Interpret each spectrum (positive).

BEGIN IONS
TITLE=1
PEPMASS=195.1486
43.018 7 C2H3O+
84.081 100 C5H10N+
92.048 7
110.071 15
120.043 7
124.076 7 C7H10NO+ (C4H9N lost)
138.066 29
144.903 8
167.153 13 C10H19N2+ (CO lost)
195.147 17 precursor
END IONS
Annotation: Ion formula probably C11H19N2O+. The call may need more than this one scan. Confidence 0.83. Retention time: 603 s.

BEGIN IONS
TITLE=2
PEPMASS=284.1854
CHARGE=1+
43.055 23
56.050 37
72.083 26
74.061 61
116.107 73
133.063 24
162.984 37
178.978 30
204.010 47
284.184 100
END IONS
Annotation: Ion formula C15H26NO4+; adduct and structure open. Retention time: 553 s.

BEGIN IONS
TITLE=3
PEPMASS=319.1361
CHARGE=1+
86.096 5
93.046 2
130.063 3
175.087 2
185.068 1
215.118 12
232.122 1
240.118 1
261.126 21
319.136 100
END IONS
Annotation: By mass alone: 86.096 C5H12N+. Retention time: 625 s.

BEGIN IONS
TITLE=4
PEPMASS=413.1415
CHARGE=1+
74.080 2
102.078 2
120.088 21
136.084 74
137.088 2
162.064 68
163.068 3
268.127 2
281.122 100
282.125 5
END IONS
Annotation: Unknown. Retention time: 609 s.

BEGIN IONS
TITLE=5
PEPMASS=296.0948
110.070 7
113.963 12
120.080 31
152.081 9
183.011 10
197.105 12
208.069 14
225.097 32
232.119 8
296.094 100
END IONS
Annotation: By mass alone: 120.080 C8H10N+. Retention time: 603 s.

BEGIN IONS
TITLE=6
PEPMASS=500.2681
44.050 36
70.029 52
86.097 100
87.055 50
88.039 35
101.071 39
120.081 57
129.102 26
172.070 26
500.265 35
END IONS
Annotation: By mass alone: 120.081 C8H10N+, 101.071 C4H9N2O+, 88.039 C3H6NO2+, 87.055 C3H7N2O+, 86.097 C5H12N+, 70.029 C3H4NO+, 44.050 C2H6N+. Retention time: 679 s.

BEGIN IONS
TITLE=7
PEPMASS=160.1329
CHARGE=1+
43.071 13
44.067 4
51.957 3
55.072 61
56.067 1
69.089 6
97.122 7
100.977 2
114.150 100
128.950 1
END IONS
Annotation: Ion formula C8H18NO2+; adduct and structure open. Much of the strong signal is not assigned to this ion. Retention time: 613 s.

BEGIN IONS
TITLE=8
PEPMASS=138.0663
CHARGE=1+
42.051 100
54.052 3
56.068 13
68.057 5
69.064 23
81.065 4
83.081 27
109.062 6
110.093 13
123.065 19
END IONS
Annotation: Ion formula C6H8N3O+; adduct and structure open. A better scan would help confirm this. Much of the strong signal is not assigned to this ion. Retention time: 615 s.

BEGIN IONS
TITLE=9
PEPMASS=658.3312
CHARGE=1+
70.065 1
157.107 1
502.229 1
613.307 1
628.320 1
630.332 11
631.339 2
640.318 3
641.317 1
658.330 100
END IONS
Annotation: Mass differences fit H2O to 640.318, CH2O to 628.320. By mass alone: 70.065 C4H8N+. Retention time: 636 s.

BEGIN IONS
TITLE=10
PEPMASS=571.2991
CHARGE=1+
120.067 2
157.108 3 C6H13N4O+
415.193 2
424.228 4 C18H30N7O5+
525.290 2 C26H37N8O4+ (CH2O2 lost)
526.280 3
543.304 42 C26H39N8O5+ (CO lost)
544.304 6
554.273 3 C27H36N7O6+ (NH3 lost)
571.298 100 precursor
END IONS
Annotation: Ion formula probably C27H39N8O6+. Class: Carboxylic acids and derivatives. Confidence 0.76. Retention time: 640 s.
Possible structures for C27H38N8O6 [M+H]+ (probability): N=C(N)NCCCC1NC(=O)C2CCCN2C(=O)CNC(=O)C2CC(O)CN2C(=O)C(Cc2ccccc2)NC1=O (in silico) (0.05) | N=C(N)NCCCC1NC(=O)C2CCCN2C(=O)C(Cc2ccc(O)cc2)NC(=O)CNC(=O)C2CCCN2C1=O (in silico) (0.05) | not listed (0.90)

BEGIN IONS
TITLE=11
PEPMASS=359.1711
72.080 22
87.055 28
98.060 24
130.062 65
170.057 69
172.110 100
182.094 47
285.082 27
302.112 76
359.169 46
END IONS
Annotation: By mass alone: 98.060 C5H8NO+, 87.055 C3H7N2O+, 72.080 C4H10N+. Retention time: 592 s.

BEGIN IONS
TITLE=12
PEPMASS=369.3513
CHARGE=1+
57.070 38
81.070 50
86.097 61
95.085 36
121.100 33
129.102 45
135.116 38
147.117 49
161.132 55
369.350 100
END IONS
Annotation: By mass alone: 161.132 C12H17+, 147.117 C11H15+, 135.116 C10H15+, 121.100 C9H13+, 95.085 C7H11+, 86.097 C5H12N+, 81.070 C6H9+, 57.070 C4H9+. Retention time: 661 s.

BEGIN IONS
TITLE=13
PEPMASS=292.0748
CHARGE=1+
93.034 11
94.053 39 C5H6N2+•
95.060 45 C5H7N2+ (piece *Nc1ccccn1)
108.044 44 C6H6NO+
134.060 100 C8H8NO+ (piece *c1ccc(NC(C)=O)cc1)
150.054 10 C8H8NO2+
157.006 14 C5H5N2O2S+ (piece *S(=O)(=O)Nc1ccccn1)
198.021 95 C8H8NO3S+ (piece *S(=O)(=O)c1ccc(NC(C)=O)cc1)
226.097 87 C13H12N3O+ (H2O2S lost)
292.074 55 precursor
END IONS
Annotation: Likely CC(=O)Nc1ccc(S(=O)(=O)Nc2ccccn2)cc1 (C13H13N3O3S, [M+H]+). Class: Benzene and substituted derivatives. Confidence 0.82. Retention time: 628 s.
Possible structures for C13H13N3O3S [M+H]+ (probability): CC(=O)Nc1ccc(S(=O)(=O)Nc2ccccn2)cc1 (0.82) | not listed (0.18)

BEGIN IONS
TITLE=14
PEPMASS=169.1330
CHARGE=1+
43.018 18 C2H3O+
51.941 16
56.965 20
70.065 100 C4H8N+ (C5H9NO lost)
78.951 14
93.974 25
96.938 24
112.111 13
123.080 15 C8H11O+ (CH6N2 lost)
124.112 56 C8H14N+ (CH3NO lost)
END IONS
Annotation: Ion formula C9H17N2O+; adduct and structure open. A better scan would help confirm this. Confidence 0.97. Retention time: 576 s.
Possible structures for C9H16N2O [M+H]+ (probability): CC1(C)CNC(=O)C2CCCN21 (0.07) | CC1(C)CN2CCCC2C(=O)N1 (in silico) (0.07) | CC(C)C1NC(=O)C2CCCN21 (in silico) (0.03) | not listed (0.83)

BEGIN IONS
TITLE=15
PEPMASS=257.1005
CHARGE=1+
43.055 6 C3H7+
85.029 6
98.096 18 C6H12N+
118.053 5 C7H6N2+•
121.979 3
137.885 4
138.114 3
159.027 17 C5H4N4NaO+ (C6H10O lost)
229.095 5
257.100 100 precursor
END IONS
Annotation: Ion formula probably C11H14N4NaO2+. Confidence 0.54. Retention time: 575 s.

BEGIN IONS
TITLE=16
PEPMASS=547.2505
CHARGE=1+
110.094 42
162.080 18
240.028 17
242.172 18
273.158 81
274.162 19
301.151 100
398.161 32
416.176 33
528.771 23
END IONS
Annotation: Unassigned. Retention time: 618 s.

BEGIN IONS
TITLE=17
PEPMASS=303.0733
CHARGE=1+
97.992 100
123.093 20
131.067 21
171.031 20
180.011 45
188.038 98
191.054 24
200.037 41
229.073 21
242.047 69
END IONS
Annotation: Mass differences fit C2H2O3 to 229.073, C5H8O4 to 171.031. Retention time: 534 s.

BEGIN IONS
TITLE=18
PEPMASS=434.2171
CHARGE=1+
139.119 1
199.110 1
201.127 1
202.997 1
258.184 27 C17H24NO+
259.187 4
315.138 1
390.711 1
403.691 1
434.216 100 precursor
END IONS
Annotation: [M+H]+ of C23H31NO7; a weak lead is dextrorphan O-glucuronide, CN1CCC23CCCCC2C1Cc1ccc(OC2OC(C(=O)O)C(O)C(O)C2O)cc13 or something close to it. Class: Morphinans. Confidence 0.68. Retention time: 541 s.
Possible structures for C23H31NO7 [M+H]+ (probability): dextrorphan O-glucuronide, CN1CCC23CCCCC2C1Cc1ccc(OC2OC(C(=O)O)C(O)C(O)C2O)cc13 (0.68) | C[N+]1(C2OC(C(=O)[O-])C(O)C(O)C2O)CCC23CCCCC2C1Cc1ccc(O)cc13 (in silico) (0.03) | not listed (0.29)

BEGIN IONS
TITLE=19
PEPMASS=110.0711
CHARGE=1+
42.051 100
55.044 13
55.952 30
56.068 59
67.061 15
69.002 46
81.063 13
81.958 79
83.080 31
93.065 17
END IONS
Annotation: Ion formula probably C5H8N3+. Much of the strong signal is not assigned to this ion. Retention time: 617 s.

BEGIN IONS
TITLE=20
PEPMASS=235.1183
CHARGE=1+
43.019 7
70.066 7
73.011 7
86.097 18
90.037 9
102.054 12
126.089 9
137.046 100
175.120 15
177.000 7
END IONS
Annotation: By mass alone: 137.046 C5H5N4O+, 86.097 C5H12N+. Tentative formulas, best first: C11H15N4O2+ 0.12. Retention time: 561 s.

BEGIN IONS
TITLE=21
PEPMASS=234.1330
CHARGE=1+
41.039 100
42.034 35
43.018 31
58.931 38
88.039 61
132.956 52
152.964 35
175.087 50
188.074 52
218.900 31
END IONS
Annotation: Ion formula probably C10H20NO5+. Much of the strong signal is not assigned to this ion. Retention time: 589 s.

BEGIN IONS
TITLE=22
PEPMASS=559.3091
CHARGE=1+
155.080 12 C7H11N2O2+
254.149 28 C12H20N3O3+
306.163 3
339.237 9
357.209 3 C11H29N6O7+
367.233 11
454.264 9 C21H36N5O6+
472.262 3 C20H36N6O7+•
541.299 4 C24H41N6O8+ (H2O lost)
559.307 100 precursor
END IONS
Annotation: C24H43N6O9+; most likely C24H42N6O9 as [M+H]+. No structure assigned. Class: Polypeptides. Confidence 0.89. Retention time: 652 s.
Possible structures for C24H42N6O9 [M+H]+ (probability): CC(C)CC(NC(=O)C(NC(=O)CNC(=O)C1CCCN1)C(C)C)C(=O)NC(CO)C(=O)NC(CO)C(=O)O (0.22) | CCC(C)C(NC(=O)C(NC(=O)CNC(=O)C1CCCN1)C(C)C)C(=O)NC(CO)C(=O)NC(CO)C(=O)O (in silico) (0.04) | not listed (0.74)

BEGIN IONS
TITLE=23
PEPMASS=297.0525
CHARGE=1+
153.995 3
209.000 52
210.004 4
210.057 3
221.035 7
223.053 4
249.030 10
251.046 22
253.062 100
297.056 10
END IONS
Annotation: Mass differences fit CO2 to 253.062, CH2O2 to 251.046. Retention time: 573 s.

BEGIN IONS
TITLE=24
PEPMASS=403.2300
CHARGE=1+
70.065 28 C4H8N+
87.055 13 C3H7N2O+
112.088 12
158.092 20 C6H12N3O2+
175.118 100 C6H15N4O2+
201.122 13
271.177 13
288.202 66 C12H26N5O3+
352.125 12
386.178 53
END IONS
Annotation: Ion formula probably C16H31N6O6+. Confidence 0.64. Retention time: 538 s.
Possible structures for C16H30N6O6 [M+H]+ (probability): Asp-Ile-Arg, CCC(C)C(NC(=O)C(N)CC(=O)O)C(=O)NC(CCCN=C(N)N)C(=O)O (0.34) | aspartylleucylarginine, CC(C)CC(NC(=O)C(N)CC(=O)O)C(=O)NC(CCCN=C(N)N)C(=O)O (0.04) | glutamylvalylarginine, CC(C)C(NC(=O)C(N)CCC(=O)O)C(=O)NC(CCCN=C(N)N)C(=O)O (0.04) | leucylaspartylarginine, CC(C)CC(N)C(=O)NC(CC(=O)O)C(=O)NC(CCCN=C(N)N)C(=O)O (0.04) | not listed (0.54)

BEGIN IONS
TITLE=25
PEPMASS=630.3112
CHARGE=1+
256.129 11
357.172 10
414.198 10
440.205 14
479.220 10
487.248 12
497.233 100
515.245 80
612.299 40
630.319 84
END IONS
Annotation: Mass differences fit H2O to 612.299. Retention time: 657 s.

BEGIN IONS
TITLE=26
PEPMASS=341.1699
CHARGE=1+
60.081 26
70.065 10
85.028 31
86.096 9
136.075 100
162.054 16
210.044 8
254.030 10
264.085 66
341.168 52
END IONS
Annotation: By mass alone: 136.075 C8H10NO+, 86.096 C5H12N+, 85.028 C4H5O2+, 70.065 C4H8N+, 60.081 C3H10N+. Retention time: 582 s.

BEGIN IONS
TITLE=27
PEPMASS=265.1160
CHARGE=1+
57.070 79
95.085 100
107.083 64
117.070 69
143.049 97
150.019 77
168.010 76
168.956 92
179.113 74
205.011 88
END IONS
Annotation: By mass alone: 95.085 C7H11+, 57.070 C4H9+. Retention time: 669 s.

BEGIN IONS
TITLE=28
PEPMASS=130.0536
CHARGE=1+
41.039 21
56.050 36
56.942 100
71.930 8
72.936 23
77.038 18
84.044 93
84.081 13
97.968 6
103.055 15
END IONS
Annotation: No confident match or formula. Retention time: 599 s.

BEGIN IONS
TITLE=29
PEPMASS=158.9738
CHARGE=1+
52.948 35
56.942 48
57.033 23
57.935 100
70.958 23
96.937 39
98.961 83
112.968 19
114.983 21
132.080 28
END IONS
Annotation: Reads as inorganic or metal-containing ion. A better scan would help confirm this. Confidence 0.78. Retention time: 659 s.

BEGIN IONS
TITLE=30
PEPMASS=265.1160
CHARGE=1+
45.034 98 C2H5O+
59.049 92 C3H7O+
87.043 45
103.038 100 C4H7O3+
123.053 44 C4H8N2NaO+
151.049 35 C7H7N2O2+
152.030 95
160.111 43
169.057 39
265.115 78 precursor
END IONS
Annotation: Ion formula probably C11H18N2NaO4+. Class: Carboxylic acids and derivatives. Confidence 0.56. Retention time: 597 s.

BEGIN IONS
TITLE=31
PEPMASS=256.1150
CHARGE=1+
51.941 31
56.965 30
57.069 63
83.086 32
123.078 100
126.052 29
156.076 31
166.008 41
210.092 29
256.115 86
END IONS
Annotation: By mass alone: 83.086 C6H11+, 57.069 C4H9+. Retention time: 588 s.

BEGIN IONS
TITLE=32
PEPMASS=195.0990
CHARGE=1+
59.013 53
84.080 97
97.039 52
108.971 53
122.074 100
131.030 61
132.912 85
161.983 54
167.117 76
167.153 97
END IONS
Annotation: Unassigned. Retention time: 584 s.

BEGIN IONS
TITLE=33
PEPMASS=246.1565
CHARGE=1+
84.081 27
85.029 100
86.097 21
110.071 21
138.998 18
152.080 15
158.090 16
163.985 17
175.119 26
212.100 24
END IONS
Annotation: By mass alone: 110.071 C5H8N3+, 86.097 C5H12N+. Retention time: 539 s.

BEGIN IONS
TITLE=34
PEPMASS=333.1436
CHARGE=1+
130.064 65 C9H8N+
142.087 69 C7H12NO2+
157.075 100 C10H9N2+
158.057 72
160.075 80 C10H10NO+
175.085 87
185.072 32
241.130 34
287.138 91 C16H19N2O3+ (CH2O2 lost)
333.146 35 precursor
END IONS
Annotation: C17H21N2O5+; most likely C17H20N2O5 as [M+H]+. No structure assigned. Confidence 0.72. Retention time: 680 s.
Possible structures for C17H20N2O5 [M+H]+ (probability): CC(C)CC1(C(=O)O)NC(C(=O)O)CC12C(=O)Nc1ccccc12 (in silico) (0.12) | not listed (0.88)

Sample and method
Organism: Homo sapiens
Acquired on: 6545 Q-TOF LC/MS
Study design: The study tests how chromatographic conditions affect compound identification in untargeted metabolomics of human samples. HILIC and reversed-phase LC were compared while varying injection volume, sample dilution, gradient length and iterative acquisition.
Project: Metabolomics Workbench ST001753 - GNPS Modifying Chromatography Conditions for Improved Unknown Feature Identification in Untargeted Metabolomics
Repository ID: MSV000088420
